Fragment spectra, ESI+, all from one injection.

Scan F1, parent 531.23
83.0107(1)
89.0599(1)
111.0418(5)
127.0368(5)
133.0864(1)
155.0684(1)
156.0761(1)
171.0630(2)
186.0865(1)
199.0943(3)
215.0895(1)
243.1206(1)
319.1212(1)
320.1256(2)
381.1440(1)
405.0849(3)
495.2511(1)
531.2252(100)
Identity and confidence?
Low-mass fragments fit 133.0864 C6H13O3+, 89.0599 C4H9O2+. No confident formula. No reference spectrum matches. RT 11.0 min.

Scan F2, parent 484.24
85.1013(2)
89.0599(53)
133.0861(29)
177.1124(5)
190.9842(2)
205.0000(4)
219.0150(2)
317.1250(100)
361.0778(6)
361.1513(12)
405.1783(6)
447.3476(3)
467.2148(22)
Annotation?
Low-mass fragments fit 133.0861 C6H13O3+, 89.0599 C4H9O2+. No confident formula. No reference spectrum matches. RT 11.0 min.

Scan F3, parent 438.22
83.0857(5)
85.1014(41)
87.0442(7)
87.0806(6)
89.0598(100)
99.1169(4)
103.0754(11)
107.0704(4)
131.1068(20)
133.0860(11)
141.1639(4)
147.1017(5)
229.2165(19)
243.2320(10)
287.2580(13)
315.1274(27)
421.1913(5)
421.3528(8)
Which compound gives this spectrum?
Low-mass fragments fit 131.1068 C7H15O2+, 89.0598 C4H9O2+, 85.1014 C6H13+. No confident formula. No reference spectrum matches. RT 11.0 min.

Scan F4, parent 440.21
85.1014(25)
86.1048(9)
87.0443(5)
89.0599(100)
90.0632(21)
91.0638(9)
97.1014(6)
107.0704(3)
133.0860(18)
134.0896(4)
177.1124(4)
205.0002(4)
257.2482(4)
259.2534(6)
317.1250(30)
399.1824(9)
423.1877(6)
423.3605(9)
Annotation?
Low-mass fragments fit 133.0860 C6H13O3+, 89.0599 C4H9O2+, 85.1014 C6H13+. No confident formula. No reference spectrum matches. RT 11.0 min.

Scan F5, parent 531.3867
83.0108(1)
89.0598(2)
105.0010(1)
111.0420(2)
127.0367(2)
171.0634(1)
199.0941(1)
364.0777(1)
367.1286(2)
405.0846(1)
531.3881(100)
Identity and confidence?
Low-mass fragments fit 89.0598 C4H9O2+. No confident formula. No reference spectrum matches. RT 11.0 min.

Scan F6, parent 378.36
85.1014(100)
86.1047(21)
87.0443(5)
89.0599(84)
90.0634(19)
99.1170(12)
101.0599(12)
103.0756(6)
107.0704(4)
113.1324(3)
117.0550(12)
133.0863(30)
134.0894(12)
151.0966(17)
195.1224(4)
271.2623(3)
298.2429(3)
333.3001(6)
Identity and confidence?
Low-mass fragments fit 133.0863 C6H13O3+, 89.0599 C4H9O2+, 85.1014 C6H13+. No confident formula. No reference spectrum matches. RT 11.1 min.

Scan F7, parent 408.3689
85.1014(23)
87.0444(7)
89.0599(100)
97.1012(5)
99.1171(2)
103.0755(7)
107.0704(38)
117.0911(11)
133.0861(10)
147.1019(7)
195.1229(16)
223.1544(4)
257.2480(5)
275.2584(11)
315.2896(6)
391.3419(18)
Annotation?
Low-mass fragments fit 107.0704 C4H11O3+, 89.0599 C4H9O2+, 85.1014 C6H13+. No confident formula. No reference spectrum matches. RT 11.2 min.

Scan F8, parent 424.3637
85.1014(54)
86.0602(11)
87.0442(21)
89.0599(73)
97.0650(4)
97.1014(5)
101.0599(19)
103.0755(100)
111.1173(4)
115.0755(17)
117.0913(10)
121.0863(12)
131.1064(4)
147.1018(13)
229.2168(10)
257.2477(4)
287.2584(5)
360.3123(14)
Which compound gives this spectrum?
Low-mass fragments fit 103.0755 C5H11O2+, 89.0599 C4H9O2+, 85.1014 C6H13+. No confident formula. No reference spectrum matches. RT 11.3 min.

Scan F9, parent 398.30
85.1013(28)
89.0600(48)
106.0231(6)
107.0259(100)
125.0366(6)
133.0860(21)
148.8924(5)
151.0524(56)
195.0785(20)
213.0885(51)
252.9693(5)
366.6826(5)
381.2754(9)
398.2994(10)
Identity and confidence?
Low-mass fragments fit 89.0600 C4H9O2+, 85.1013 C6H13+. No confident formula. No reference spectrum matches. RT 11.4 min.

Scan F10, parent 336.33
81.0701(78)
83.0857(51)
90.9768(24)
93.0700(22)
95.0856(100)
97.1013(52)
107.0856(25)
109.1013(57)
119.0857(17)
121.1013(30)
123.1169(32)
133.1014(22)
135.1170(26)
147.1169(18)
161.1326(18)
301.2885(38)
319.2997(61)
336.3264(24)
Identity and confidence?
Low-mass fragments fit 109.1013 C8H13+, 95.0856 C7H11+, 81.0701 C6H9+. No confident formula. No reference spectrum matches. RT 12.2 min.

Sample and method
Study organism: Pseudonitzschia
Acquired on: Q-Exactive
Study design: Untargeted metabolomics of dissolved organic matter from cultures of five Pseudo-nitzschia species and from coastal seawater samples. Cultures were sampled as filtered (DOM) or unfiltered material, alongside culture medium and procedure blanks.
Preparation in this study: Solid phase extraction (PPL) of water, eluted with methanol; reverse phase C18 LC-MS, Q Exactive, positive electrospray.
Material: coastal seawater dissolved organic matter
Setting: coastal seawater site
Extract: unfiltered
Title: Pseudonitzschia Metabolomes
Repository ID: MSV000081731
